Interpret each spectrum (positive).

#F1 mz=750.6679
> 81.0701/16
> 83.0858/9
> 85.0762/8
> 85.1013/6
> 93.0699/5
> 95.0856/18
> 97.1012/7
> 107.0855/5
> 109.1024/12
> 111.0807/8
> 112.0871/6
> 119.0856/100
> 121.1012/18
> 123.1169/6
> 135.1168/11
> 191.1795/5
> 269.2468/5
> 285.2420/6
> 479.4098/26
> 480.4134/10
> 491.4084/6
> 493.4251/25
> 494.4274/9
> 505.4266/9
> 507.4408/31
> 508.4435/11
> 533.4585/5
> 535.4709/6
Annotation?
By mass alone: 119.0856 C9H11+, 111.0807 C7H11O+, 107.0855 C8H11+, 97.1012 C7H13+, 95.0856 C7H11+, 85.1013 C6H13+, 85.0762 C4H9N2+, 83.0858 C6H11+, 81.0701 C6H9+. No formula scored well. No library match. It comes off at 9.6 min.

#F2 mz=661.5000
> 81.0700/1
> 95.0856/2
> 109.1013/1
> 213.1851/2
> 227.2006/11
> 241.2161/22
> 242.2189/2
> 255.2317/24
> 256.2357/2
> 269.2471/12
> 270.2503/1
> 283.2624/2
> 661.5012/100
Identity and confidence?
By mass alone: 109.1013 C8H13+, 95.0856 C7H11+, 81.0700 C6H9+. Formula candidates: C35H69N2O9+ (86% of fragment height); C40H69O7+ (86% of fragment height); C47H65O2+ (86% of fragment height). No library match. It comes off at 9.5 min.

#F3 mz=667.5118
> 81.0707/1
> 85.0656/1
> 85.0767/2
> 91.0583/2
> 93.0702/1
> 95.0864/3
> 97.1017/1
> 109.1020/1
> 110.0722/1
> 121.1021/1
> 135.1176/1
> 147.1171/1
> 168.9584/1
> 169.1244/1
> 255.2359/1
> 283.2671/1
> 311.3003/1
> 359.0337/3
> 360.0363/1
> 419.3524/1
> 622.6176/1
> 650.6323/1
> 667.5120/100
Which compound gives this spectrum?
Tentative composition C39H71O8+. It comes off at 9.7 min.

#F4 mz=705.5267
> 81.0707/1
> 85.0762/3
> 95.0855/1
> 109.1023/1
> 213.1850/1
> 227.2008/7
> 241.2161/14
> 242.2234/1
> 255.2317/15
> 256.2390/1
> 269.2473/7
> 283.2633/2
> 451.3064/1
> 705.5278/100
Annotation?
By mass alone: 95.0855 C7H11+, 85.0762 C4H9N2+, 81.0707 C6H9+. Formula candidates: C37H73N2O10+ (92% of fragment height); C42H73O8+ (89% of fragment height). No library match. It comes off at 9.5 min.

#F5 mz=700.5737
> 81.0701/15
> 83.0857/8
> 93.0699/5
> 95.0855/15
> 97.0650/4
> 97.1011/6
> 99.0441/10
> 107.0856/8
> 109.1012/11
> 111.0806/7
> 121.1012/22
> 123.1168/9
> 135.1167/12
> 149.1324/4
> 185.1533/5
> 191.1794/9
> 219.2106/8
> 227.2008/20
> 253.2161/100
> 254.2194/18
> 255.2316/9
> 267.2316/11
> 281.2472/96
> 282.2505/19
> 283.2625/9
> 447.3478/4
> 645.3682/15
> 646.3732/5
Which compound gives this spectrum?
Formula candidates: C40H78NO8+ (85% of fragment height). The first would be C40H77NO8 as [M+H]+. If C40H78NO8+: main product ions: 283.2625 C18H35O2+, 281.2472 C18H33O2+, 267.2316 C17H31O2+, 255.2316 C16H31O2+, 253.2161 C16H29O2+, 227.2008 C14H27O2+, 219.2106 C16H27+, 191.1794 C14H23+, 185.1533 C11H21O2+, 149.1324 C11H17+, 111.0806 C7H11O+, 109.1012 C8H13+, 107.0856 C8H11+, 99.0441 C5H7O2+, 97.1011 C7H13+, 97.0650 C6H9O+, 95.0855 C7H11+, 93.0699 C7H9+, 83.0857 C6H11+, 81.0701 C6H9+. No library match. It comes off at 9.6 min.

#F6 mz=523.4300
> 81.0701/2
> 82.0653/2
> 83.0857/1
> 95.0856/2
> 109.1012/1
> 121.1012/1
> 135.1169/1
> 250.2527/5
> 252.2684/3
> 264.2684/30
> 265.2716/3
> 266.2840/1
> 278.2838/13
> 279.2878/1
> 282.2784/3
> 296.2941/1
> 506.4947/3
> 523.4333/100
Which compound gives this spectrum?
Formula candidates: C31H59N2O2S+ (86% of fragment height). If C31H59N2O2S+: main product ions: 296.2941 C19H38NO+, 282.2784 C18H36NO+, 278.2838 C19H36N+, 266.2840 C18H36N+, 264.2684 C18H34N+, 252.2684 C17H34N+, 250.2527 C17H32N+, 109.1012 C8H13+, 95.0856 C7H11+, 83.0857 C6H11+, 82.0653 C5H8N+, 81.0701 C6H9+. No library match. It comes off at 9.7 min.

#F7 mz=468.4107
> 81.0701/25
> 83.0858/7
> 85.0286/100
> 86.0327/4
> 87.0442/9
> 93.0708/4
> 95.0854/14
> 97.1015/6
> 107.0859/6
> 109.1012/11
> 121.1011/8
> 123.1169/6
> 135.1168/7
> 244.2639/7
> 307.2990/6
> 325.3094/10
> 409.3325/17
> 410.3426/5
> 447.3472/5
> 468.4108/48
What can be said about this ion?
By mass alone: 109.1012 C8H13+, 107.0859 C8H11+, 97.1015 C7H13+, 95.0854 C7H11+, 87.0442 C4H7O2+, 85.0286 C4H5O2+, 83.0858 C6H11+, 81.0701 C6H9+. No formula scored well. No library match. It comes off at 9.5 min.

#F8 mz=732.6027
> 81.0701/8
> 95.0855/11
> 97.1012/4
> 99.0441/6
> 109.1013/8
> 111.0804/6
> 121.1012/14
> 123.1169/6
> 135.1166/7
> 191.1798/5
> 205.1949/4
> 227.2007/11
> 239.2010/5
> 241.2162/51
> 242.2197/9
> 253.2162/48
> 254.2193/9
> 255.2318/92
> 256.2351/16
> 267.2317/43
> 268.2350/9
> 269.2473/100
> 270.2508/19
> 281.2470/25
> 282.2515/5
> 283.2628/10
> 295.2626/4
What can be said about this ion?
By mass alone: 109.1013 C8H13+, 95.0855 C7H11+, 81.0701 C6H9+. No formula scored well. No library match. It comes off at 9.7 min.

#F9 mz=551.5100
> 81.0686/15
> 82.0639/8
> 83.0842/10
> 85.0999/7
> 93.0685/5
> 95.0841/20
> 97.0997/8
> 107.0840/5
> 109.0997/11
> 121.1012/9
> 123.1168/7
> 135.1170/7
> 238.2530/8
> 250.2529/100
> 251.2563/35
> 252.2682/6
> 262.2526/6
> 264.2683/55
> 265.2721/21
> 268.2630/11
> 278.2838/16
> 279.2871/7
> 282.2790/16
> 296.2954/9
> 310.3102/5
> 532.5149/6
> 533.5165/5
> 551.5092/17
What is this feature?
No formula scored well. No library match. It comes off at 9.8 min.

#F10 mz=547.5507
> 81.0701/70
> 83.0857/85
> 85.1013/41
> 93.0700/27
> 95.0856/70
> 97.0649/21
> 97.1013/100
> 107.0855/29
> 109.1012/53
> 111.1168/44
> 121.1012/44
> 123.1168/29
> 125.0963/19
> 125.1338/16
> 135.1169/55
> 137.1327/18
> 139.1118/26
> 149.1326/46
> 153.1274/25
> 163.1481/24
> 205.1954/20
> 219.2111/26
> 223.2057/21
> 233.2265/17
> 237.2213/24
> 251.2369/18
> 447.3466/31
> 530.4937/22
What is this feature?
By mass alone: 163.1481 C12H19+, 149.1326 C11H17+, 137.1327 C10H17+, 125.0963 C8H13O+, 111.1168 C8H15+, 109.1012 C8H13+, 107.0855 C8H11+, 97.1013 C7H13+, 97.0649 C6H9O+, 95.0856 C7H11+, 93.0700 C7H9+, 85.1013 C6H13+, 83.0857 C6H11+, 81.0701 C6H9+. No formula scored well. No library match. It comes off at 9.6 min.

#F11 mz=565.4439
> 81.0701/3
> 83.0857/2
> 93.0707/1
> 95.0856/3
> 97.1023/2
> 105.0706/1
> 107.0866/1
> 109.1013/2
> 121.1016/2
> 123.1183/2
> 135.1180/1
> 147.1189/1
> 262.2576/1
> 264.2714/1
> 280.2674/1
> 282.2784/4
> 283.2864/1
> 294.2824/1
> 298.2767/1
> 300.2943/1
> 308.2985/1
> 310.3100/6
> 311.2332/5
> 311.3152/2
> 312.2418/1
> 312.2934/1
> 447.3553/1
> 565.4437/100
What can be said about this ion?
By mass alone: 109.1013 C8H13+, 105.0706 C8H9+, 95.0856 C7H11+, 93.0707 C7H9+, 83.0857 C6H11+, 81.0701 C6H9+. No formula scored well. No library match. It comes off at 9.5 min.

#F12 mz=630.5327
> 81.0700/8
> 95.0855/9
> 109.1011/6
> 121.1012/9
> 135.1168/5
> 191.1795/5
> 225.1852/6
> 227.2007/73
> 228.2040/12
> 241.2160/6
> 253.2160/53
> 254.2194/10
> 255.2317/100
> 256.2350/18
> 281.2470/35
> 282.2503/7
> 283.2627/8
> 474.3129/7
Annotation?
By mass alone: 109.1011 C8H13+, 95.0855 C7H11+, 81.0700 C6H9+. Formula candidates: C36H72NO7+ (78% of fragment height). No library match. It comes off at 9.5 min.

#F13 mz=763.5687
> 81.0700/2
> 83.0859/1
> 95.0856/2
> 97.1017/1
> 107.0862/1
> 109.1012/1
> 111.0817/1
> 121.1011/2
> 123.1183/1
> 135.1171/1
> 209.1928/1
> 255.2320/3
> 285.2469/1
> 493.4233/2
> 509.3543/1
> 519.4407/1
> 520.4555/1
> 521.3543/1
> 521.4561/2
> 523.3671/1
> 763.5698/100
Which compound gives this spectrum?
By mass alone: 109.1012 C8H13+, 107.0862 C8H11+, 97.1017 C7H13+, 95.0856 C7H11+, 83.0859 C6H11+, 81.0700 C6H9+. No formula scored well. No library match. It comes off at 9.8 min.

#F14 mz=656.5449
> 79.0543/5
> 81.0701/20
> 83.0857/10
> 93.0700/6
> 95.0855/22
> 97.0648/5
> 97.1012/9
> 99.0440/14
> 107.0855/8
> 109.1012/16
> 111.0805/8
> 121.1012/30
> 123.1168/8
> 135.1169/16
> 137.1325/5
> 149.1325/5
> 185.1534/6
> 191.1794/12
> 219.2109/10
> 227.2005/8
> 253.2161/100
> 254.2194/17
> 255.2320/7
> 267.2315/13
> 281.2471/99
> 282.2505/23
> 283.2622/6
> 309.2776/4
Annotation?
Formula candidates: C38H74NO7+ (90% of fragment height). The first would be C38H73NO7 as [M+H]+. If C38H74NO7+: fragments: 309.2776 C20H37O2+, 283.2622 C18H35O2+, 281.2471 C18H33O2+, 267.2315 C17H31O2+, 255.2320 C16H31O2+, 253.2161 C16H29O2+, 227.2005 C14H27O2+, 219.2109 C16H27+, 191.1794 C14H23+, 185.1534 C11H21O2+, 149.1325 C11H17+, 137.1325 C10H17+, 111.0805 C7H11O+, 109.1012 C8H13+, 107.0855 C8H11+, 99.0440 C5H7O2+, 97.1012 C7H13+, 97.0648 C6H9O+, 95.0855 C7H11+, 93.0700 C7H9+, 83.0857 C6H11+, 81.0701 C6H9+, 79.0543 C6H7+. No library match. It comes off at 9.6 min.

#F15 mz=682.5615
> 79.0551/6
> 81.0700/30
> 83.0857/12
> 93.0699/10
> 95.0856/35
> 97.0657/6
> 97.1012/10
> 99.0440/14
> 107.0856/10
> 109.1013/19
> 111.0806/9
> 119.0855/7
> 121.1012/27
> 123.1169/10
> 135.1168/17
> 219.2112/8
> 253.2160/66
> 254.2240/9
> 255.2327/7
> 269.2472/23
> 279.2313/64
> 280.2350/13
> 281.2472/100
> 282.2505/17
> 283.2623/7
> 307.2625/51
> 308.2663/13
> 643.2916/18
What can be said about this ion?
Formula candidates: C40H76NO7+ (84% of fragment height). The first would be C40H75NO7 as [M+H]+. If C40H76NO7+: assigned ions: 307.2625 C20H35O2+, 283.2623 C18H35O2+, 281.2472 C18H33O2+, 279.2313 C18H31O2+, 269.2472 C17H33O2+, 255.2327 C16H31O2+, 253.2160 C16H29O2+, 219.2112 C16H27+, 119.0855 C9H11+, 111.0806 C7H11O+, 109.1013 C8H13+, 107.0856 C8H11+, 99.0440 C5H7O2+, 97.1012 C7H13+, 97.0657 C6H9O+, 95.0856 C7H11+, 93.0699 C7H9+, 83.0857 C6H11+, 81.0700 C6H9+, 79.0551 C6H7+. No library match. It comes off at 9.6 min.

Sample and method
The study covers: Homo sapiens, Propionibacterium acnes
Instrument: Q Exactive
Preparation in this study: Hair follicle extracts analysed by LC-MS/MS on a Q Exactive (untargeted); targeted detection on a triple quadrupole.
Study: hair follicles propimycin detection
